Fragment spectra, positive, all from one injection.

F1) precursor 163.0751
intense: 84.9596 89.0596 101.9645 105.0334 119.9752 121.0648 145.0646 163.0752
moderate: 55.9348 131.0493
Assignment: C10H11O2+; most likely C10H10O2 as [M+H]+. No structure assigned. Eluted at 3.1 min.

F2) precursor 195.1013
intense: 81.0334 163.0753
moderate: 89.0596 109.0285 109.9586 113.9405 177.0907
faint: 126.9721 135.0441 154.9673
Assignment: C11H15O3+; most likely C11H14O3 as [M+H]+. No structure assigned. Eluted at 3.1 min.
Peak assignments: m/z 177.0907 C11H13O2+ loss of H2O; m/z 163.0753 C10H11O2+ loss of CH4O; m/z 135.0441 C8H7O2+ loss of C3H8O; m/z 109.0285 C6H5O2+ loss of C5H10O; m/z 81.0334 C5H5O+

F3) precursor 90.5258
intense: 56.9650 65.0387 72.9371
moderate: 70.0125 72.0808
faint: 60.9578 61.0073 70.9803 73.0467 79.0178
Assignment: Unknown. Eluted at 3.1 min.

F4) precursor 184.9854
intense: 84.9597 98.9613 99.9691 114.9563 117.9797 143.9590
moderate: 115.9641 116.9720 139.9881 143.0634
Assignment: Reads as inorganic or metal-containing ion. Eluted at 3.2 min.

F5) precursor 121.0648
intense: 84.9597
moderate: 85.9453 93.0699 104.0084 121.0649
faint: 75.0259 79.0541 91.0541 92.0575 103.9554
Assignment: Ion formula C8H9O+; adduct and structure open. Possibly formed in the source. Some main peaks are unassigned, so the spectrum may be mixed. Eluted at 3.2 min.

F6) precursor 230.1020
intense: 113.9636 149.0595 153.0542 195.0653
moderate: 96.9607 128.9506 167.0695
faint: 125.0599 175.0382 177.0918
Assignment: Best ion formula, uncertain: C10H16NO5+. Another ion of the same compound would help confirm this. Eluted at 3.2 min.
Peak assignments: m/z 195.0653 C10H11O4+ loss of H2O + NH3; m/z 167.0695 C9H11O3+ loss of CH5NO2; m/z 153.0542 C8H9O3+ loss of C2H7NO2; m/z 149.0595 C9H9O2+ loss of CH7NO3; m/z 125.0599 C7H9O2+

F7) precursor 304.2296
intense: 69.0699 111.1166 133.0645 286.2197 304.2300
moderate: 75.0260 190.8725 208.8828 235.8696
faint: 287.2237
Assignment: Neutral losses: H2O to 286.2197. Low-mass fragments fit 111.1166 C8H15+, 69.0699 C5H9+. Candidate ion formulas, none certain: C16H34NO2S+ (score 0.35, explains 63%). Eluted at 3.2 min.

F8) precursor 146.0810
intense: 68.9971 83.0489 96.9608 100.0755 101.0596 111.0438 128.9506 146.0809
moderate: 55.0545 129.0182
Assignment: C6H12NO3+; most likely C6H11NO3 as [M+H]+. No structure assigned. Eluted at 3.2 min.
Peak assignments: m/z 146.0809 C6H12NO3+ precursor; m/z 111.0438 C6H7O2+ loss of H2O + NH3; m/z 101.0596 C5H9O2+ loss of CH3NO; m/z 100.0755 C5H10NO+ loss of CH2O2; m/z 83.0489 C5H7O+ loss of CH5NO2; m/z 68.9971 C3HO2+ loss of C3H11NO; m/z 55.0545 C4H7+ loss of C2H5NO3

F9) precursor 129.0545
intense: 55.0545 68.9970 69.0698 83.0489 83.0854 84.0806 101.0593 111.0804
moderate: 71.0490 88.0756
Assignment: Neutral losses: CO to 101.0593, CH2O2 to 83.0489, C2H2O3 to 55.0545. Low-mass fragments fit 69.0698 C5H9+, 55.0545 C4H7+. Eluted at 3.2 min.

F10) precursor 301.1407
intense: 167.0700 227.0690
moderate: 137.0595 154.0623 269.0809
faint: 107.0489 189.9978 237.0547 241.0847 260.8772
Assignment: Best ion formula, uncertain: C16H22NaO4+. Eluted at 3.3 min.
Peak assignments: m/z 241.0847 C13H14NaO3+ loss of C3H8O; m/z 227.0690 C12H12NaO3+ loss of C4H10O; m/z 167.0700 C9H11O3+; m/z 154.0623 C8H10O3+•; m/z 137.0595 C8H9O2+; m/z 107.0489 C7H7O+

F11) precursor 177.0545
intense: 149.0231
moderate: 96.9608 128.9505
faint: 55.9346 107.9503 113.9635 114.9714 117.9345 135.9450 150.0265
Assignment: Best ion formula, uncertain: C10H9O3+. Possibly formed in the source. Eluted at 3.3 min.
Peak assignments: m/z 149.0231 C8H5O3+ loss of C2H4

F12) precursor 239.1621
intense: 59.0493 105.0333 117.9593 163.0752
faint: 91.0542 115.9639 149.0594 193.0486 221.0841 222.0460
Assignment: Best ion formula, uncertain: C12H24NaO3+. This spectrum alone may not be enough to confirm it. Eluted at 3.4 min.

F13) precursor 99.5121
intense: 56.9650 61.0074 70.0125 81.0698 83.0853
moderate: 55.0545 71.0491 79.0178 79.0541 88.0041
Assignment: Not annotated. Eluted at 3.4 min.

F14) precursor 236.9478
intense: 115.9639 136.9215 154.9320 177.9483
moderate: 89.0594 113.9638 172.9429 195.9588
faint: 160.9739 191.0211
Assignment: Reads as inorganic or metal-containing ion. Eluted at 3.4 min.

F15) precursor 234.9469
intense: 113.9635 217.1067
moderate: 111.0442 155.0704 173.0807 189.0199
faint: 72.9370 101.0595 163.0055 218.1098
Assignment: Probably not a sample metabolite as such: iron adduct ion, FeC4H7N2O4S+. Eluted at 3.5 min.

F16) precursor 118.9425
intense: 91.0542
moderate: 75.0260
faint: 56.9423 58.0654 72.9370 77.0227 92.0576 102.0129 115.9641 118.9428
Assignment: Unknown. Eluted at 3.5 min.

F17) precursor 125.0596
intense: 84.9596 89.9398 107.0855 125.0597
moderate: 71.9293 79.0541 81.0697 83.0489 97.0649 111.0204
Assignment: Ion formula C7H9O2+; adduct and structure open. Possibly formed in the source. Eluted at 3.5 min.

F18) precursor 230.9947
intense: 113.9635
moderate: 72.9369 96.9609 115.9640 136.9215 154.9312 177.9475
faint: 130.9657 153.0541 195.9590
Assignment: Reads as inorganic or metal-containing ion. Eluted at 3.5 min.

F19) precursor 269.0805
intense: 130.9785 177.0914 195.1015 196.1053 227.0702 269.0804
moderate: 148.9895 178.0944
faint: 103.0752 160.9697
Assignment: Neutral losses: C2H2O to 227.0702. Eluted at 3.5 min.

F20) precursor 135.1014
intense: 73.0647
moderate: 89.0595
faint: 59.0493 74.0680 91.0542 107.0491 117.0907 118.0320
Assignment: [M+H]+ of C6H14O3, probably 2-(2-Ethoxyethoxy)ethanol, CCOCCOCCO. Class: Organooxygen compounds. Eluted at 3.5 min.
Candidates for C6H14O3 [M+H]+, with the chance of each: 0.80 2-(2-Ethoxyethoxy)ethanol, CCOCCOCCO; 0.20 not listed
Peak assignments: m/z 89.0595 C4H9O2+ loss of C2H6O; m/z 73.0647 C4H9O+ (piece *CCOCC)

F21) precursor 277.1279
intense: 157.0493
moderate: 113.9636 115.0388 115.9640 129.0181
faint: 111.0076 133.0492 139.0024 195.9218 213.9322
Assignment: [M+H]+ of C12H20O7, probably Triethyl citrate, CCOC(=O)CC(O)(CC(=O)OCC)C(=O)OCC. Class: Carboxylic acids and derivatives. Eluted at 3.6 min.
Candidates for C12H20O7 [M+H]+, with the chance of each: 0.74 Triethyl citrate, CCOC(=O)CC(O)(CC(=O)OCC)C(=O)OCC; 0.26 not listed
Peak assignments: m/z 157.0493 C7H9O4+; m/z 133.0492 C5H9O4+; m/z 129.0181 C5H5O4+; m/z 115.0388 C5H7O3+; m/z 111.0076 C5H3O3+

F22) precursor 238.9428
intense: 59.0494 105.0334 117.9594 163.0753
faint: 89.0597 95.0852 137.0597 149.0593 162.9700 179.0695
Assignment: Unknown. Eluted at 3.6 min.

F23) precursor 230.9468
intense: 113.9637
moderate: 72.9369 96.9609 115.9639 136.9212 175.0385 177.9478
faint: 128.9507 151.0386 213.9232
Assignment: Reads as inorganic or metal-containing ion. Eluted at 3.7 min.

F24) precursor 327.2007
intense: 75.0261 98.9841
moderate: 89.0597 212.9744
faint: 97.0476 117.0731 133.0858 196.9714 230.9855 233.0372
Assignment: Ion formula C14H31O8+; adduct and structure open. Some main peaks are unassigned, so the spectrum may be mixed. Eluted at 3.7 min.

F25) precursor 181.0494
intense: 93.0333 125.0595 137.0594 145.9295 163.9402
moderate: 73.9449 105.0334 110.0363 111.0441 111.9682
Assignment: C9H9O4+; most likely C9H8O4 as [M+H]+. No structure assigned. Eluted at 3.8 min.

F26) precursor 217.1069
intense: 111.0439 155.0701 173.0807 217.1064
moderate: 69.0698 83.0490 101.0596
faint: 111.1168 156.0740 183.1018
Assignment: [M+H]+ of C10H16O5; best candidate, uncertain: Lactone G (AA-DEG), O=C1CCCCC(=O)OCCOCCO1. Eluted at 3.8 min.
Candidates for C10H16O5 [M+H]+, with the chance of each: 0.61 Lactone G (AA-DEG), O=C1CCCCC(=O)OCCOCCO1; 0.39 not listed
Peak assignments: m/z 217.1064 C10H17O5+ precursor; m/z 173.0807 C8H13O4+ loss of C2H4O; m/z 155.0701 C8H11O3+ loss of C2H6O2; m/z 111.1168 C8H15+; m/z 111.0439 C6H7O2+; m/z 101.0596 C5H9O2+; m/z 83.0490 C5H7O+; m/z 69.0698 C5H9+

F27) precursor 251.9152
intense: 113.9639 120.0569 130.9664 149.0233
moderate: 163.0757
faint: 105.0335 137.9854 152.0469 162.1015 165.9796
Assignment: Not annotated. Eluted at 3.8 min.

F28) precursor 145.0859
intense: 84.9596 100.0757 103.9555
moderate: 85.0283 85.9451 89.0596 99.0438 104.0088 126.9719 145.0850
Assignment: C7H13O3+; most likely C7H12O3 as [M+H]+. No structure assigned. Some main peaks are unassigned, so the spectrum may be mixed. Eluted at 3.8 min.

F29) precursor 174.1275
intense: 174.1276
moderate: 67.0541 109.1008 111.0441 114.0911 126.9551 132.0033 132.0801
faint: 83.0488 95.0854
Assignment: Best ion formula, uncertain: C12H16N+. Eluted at 3.8 min.

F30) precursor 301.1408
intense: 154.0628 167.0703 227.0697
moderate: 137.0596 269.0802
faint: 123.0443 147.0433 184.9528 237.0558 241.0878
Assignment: Best ion formula, uncertain: C16H22NaO4+. Eluted at 3.8 min.
Peak assignments: m/z 167.0703 C9H11O3+; m/z 154.0628 C8H10O3+•; m/z 147.0433 C9H7O2+; m/z 137.0596 C8H9O2+; m/z 123.0443 C7H7O2+

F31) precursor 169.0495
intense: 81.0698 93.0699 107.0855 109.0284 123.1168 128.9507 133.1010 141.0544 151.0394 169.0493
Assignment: C8H9O4+; most likely C8H8O4 as [M+H]+. No structure assigned. Eluted at 3.8 min.

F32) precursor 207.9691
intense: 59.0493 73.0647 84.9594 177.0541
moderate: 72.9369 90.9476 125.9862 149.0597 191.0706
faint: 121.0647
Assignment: Unknown. Eluted at 3.9 min.

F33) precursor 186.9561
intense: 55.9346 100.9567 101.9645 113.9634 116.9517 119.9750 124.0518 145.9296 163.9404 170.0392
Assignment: Reads as inorganic or metal-containing ion. Eluted at 3.9 min.

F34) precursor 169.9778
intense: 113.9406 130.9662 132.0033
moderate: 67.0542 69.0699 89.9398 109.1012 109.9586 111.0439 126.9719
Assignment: Probably not a sample metabolite as such: iron adduct ion, FeC4H6N2O2+. Eluted at 3.9 min.

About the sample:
Listed for the study as a whole: Aspergillaceae sp., Meruliaceae sp.
Mass spectrometer: Q Exactive Plus
Material: unwetted wood shavings
Extract: 50/50 methanol/water
Study: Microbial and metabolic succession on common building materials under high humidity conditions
